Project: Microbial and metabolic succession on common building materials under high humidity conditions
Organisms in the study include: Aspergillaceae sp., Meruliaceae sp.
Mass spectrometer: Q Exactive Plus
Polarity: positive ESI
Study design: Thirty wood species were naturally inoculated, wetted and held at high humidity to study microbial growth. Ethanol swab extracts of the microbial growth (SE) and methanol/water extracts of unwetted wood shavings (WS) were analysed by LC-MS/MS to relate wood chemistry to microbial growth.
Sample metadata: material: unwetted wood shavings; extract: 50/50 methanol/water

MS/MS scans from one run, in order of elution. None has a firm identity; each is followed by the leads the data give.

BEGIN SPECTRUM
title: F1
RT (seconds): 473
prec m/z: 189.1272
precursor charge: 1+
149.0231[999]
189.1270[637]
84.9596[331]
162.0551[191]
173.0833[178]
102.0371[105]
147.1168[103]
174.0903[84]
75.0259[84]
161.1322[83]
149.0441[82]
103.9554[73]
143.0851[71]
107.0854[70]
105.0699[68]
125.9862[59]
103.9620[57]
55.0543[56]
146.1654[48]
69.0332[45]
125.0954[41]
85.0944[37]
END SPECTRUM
Ion formula C13H17O+; adduct and structure open. This scan alone may not settle the call. Some main peaks are unassigned, so the spectrum may be mixed.

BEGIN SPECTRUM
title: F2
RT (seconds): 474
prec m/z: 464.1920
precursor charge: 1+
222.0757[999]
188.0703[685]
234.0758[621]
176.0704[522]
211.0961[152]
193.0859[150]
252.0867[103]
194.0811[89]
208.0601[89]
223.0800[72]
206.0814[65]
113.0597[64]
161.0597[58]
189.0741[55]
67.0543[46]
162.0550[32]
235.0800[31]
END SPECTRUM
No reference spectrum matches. Ranked ion formulas (unconfirmed): C23H30NO9+ 0.73. Top candidate: [M+NH4]+ of C23H26O9. Assuming C23H30NO9+: peaks explained: 252.0867 C12H14NO5+, 234.0758 C12H12NO4+, 222.0757 C11H12NO4+, 211.0961 C11H15O4+, 208.0601 C10H10NO4+, 206.0814 C11H12NO3+, 194.0811 C10H12NO3+, 193.0859 C11H13O3+, 188.0703 C11H10NO2+, 176.0704 C10H10NO2+, 161.0597 C10H9O2+, 113.0597 C6H9O2+, 67.0543 C5H7+.

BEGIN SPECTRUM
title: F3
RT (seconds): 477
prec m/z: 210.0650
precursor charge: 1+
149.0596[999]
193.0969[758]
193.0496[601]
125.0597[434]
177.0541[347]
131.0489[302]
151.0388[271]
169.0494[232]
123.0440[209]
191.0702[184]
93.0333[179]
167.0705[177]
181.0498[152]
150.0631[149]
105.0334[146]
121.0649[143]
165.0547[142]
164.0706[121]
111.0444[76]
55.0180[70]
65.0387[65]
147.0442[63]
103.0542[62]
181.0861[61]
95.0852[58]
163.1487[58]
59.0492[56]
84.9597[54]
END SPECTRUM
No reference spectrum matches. No confident formula. By mass alone: 103.0542 C8H7+, 93.0333 C6H5O+, 65.0387 C5H5+, 59.0492 C3H7O+, 55.0180 C3H3O+.

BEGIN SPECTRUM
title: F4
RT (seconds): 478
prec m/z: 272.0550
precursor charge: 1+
244.0600[999] C13H10NO4+ (CO lost)
272.0544[579] C14H10NO5+ precursor
226.0491[199] C13H8NO3+ (CH2O2 lost)
225.0670[101]
245.0640[93]
254.0417[84]
183.0804[82]
211.0753[72]
165.0698[71] C13H9+
249.0344[63]
137.0600[39]
140.0465[33]
161.0599[32]
231.0239[32]
END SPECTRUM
Likely formula C14H9NO5 ([M+H]+, ion C14H10NO5+).

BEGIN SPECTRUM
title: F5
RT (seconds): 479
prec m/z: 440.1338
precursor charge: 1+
243.0649[999] C14H11O4+
244.0724[441] C14H12O4+•
225.0543[176] C14H9O3+
191.0337[159] C10H7O4+
167.0700[147] C9H11O3+
299.0544[115] C16H11O6+
197.0600[112] C13H9O2+
123.0440[108] C7H7O2+
394.1285[102] C22H20NO6+ (CH2O2 lost)
215.0703[92] C13H11O3+
137.0233[78] C7H5O3+
139.0385[69] C7H7O3+
245.0794[65]
151.0390[54] C8H7O3+
181.0493[50] C9H9O4+
259.0598[47] C14H11O5+
155.0703[47] C8H11O3+
133.0282[47] C8H5O2+
162.0547[41] C9H8NO2+
183.0650[40] C9H11O4+
377.1027[37]
255.0647[35]
135.0439[34]
152.0706[34]
179.0704[32]
137.0596[31]
203.0703[31]
150.0550[31]
END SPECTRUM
Likely formula C23H21NO8 ([M+H]+, ion C23H22NO8+).

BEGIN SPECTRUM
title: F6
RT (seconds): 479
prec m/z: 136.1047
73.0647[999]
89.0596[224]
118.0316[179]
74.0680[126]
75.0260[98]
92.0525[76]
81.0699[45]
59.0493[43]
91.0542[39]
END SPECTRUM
Likely 2-(2-Ethoxyethoxy)ethanol, CCOCCOCCO (C6H14O3, [M+H]+). The selected precursor is its M+1 isotope peak.

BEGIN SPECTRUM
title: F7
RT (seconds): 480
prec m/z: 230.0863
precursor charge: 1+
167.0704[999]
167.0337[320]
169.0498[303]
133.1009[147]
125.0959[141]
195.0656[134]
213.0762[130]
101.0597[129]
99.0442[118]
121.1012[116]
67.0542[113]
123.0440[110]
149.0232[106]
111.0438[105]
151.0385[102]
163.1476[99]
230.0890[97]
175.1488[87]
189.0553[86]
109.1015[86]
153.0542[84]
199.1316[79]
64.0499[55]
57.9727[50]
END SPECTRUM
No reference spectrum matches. No confident formula. By mass alone: 133.1009 C10H13+, 125.0959 C8H13O+, 123.0440 C7H7O2+, 121.1012 C9H13+, 111.0438 C6H7O2+, 109.1015 C8H13+, 101.0597 C5H9O2+, 99.0442 C5H7O2+, 67.0542 C5H7+.

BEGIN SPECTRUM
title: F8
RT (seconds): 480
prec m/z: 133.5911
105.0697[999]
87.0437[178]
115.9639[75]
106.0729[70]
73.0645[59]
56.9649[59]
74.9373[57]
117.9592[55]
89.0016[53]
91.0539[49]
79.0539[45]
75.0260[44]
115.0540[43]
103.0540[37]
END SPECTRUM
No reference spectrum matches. No confident formula.

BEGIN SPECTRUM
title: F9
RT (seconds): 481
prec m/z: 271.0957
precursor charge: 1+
244.0600[999]
211.0753[349] C14H11O2+ (C2H4O2 lost)
183.0801[306] C13H11O+ (C3H4O3 lost)
165.0697[256] C13H9+
161.0596[253] C10H9O2+
189.0903[200] C12H13O2+ (C4H2O2 lost)
155.0703[196] C8H11O3+
271.0961[186] C16H15O4+ precursor
181.0495[175] C9H9O4+ (C7H6 lost)
140.0467[161] C7H8O3+•
225.0670[158]
226.0495[130]
243.0764[118]
193.0650[117] C14H9O+ (C2H6O3 lost)
137.0594[116] C8H9O2+
161.0959[107]
99.0436[96] C5H7O2+
221.0591[94] C15H9O2+ (CH6O2 lost)
119.0489[69] C8H7O+
121.0651[63] C8H9O+
153.0549[62] C8H9O3+
117.0546[61] C5H9O3+
239.0701[55] C15H11O3+ (CH4O lost)
243.0995[53]
244.0839[52]
254.0411[51]
151.0392[42] C8H7O3+
210.0689[42]
END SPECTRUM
Best ion formula, uncertain: C16H15O4+.

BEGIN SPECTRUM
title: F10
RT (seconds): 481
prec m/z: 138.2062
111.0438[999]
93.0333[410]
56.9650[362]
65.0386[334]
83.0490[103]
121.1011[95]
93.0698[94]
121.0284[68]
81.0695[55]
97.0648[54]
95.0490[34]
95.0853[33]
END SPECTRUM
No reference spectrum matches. No confident formula.

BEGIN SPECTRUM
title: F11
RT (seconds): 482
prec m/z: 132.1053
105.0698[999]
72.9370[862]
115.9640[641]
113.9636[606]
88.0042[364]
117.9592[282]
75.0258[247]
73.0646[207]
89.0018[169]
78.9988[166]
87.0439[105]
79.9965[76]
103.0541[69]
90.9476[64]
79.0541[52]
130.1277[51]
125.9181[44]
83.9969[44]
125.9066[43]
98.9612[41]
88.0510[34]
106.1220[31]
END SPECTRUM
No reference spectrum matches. No confident formula.

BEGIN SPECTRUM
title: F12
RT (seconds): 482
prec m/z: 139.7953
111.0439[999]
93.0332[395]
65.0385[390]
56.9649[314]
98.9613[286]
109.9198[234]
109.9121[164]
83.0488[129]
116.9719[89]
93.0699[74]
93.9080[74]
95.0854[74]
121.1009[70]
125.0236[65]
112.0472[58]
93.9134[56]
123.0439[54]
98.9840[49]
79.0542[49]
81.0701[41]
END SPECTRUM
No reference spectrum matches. No confident formula.

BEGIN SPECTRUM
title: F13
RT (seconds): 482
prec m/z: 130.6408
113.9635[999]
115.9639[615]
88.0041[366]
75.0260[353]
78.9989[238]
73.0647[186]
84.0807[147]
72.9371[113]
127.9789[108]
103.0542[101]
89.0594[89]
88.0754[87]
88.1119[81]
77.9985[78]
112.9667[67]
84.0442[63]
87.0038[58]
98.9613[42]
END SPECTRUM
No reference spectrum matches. No confident formula.

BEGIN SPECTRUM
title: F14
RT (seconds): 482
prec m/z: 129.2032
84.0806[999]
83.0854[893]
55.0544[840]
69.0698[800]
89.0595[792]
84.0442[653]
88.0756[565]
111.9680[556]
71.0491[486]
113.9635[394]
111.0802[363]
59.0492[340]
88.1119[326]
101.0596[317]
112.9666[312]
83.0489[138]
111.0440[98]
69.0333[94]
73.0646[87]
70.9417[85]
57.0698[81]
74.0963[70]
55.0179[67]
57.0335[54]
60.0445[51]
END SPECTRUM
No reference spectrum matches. No confident formula.

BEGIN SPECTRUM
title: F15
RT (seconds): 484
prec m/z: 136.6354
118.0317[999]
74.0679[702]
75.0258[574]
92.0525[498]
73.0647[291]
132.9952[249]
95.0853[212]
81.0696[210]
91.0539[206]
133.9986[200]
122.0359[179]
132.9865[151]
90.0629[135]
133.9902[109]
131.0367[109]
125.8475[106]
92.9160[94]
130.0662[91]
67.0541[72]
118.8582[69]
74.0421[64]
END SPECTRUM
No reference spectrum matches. No confident formula.

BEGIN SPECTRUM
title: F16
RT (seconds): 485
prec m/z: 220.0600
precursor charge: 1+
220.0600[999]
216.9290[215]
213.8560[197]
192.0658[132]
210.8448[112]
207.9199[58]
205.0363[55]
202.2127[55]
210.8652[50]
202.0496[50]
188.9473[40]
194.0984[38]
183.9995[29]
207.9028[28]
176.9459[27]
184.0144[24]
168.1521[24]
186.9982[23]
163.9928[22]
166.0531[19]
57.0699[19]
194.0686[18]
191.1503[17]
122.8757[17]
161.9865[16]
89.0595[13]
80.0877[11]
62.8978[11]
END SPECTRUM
Ion formula C11H10NO4+; adduct and structure open. This scan alone may not settle the call.

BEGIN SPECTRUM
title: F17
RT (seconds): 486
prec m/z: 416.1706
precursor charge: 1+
235.0835[999] C12H13NO4+•
190.0860[798] C11H12NO2+
234.0762[292] C12H12NO4+
236.0871[112]
188.0704[99] C11H10NO2+
189.0776[90]
191.0899[78]
163.0753[55] C10H11O2+
123.0439[54] C7H7O2+
161.0598[52] C10H9O2+
416.1701[51] C22H26NO7+ precursor
370.1630[38]
265.0700[37]
END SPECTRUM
Likely formula C22H25NO7 ([M+H]+, ion C22H26NO7+).

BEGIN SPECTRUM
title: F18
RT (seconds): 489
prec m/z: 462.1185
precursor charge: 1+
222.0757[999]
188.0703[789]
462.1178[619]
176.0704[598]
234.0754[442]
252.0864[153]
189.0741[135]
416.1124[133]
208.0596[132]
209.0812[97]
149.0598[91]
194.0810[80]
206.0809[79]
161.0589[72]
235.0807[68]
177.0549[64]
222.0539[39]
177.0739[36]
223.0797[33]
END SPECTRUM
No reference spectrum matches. Ranked ion formulas (unconfirmed): C17H24N3O10S+ 0.35. Neutral losses: CH2O2 to 416.1124.

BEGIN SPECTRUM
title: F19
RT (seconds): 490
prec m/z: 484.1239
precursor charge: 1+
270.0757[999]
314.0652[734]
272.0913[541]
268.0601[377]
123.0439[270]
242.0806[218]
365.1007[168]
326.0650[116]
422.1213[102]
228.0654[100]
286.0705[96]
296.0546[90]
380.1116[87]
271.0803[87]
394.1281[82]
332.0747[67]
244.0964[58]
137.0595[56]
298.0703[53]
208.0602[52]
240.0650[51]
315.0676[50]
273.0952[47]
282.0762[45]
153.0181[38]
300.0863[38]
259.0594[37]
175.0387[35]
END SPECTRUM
Likely metal adduct ion.
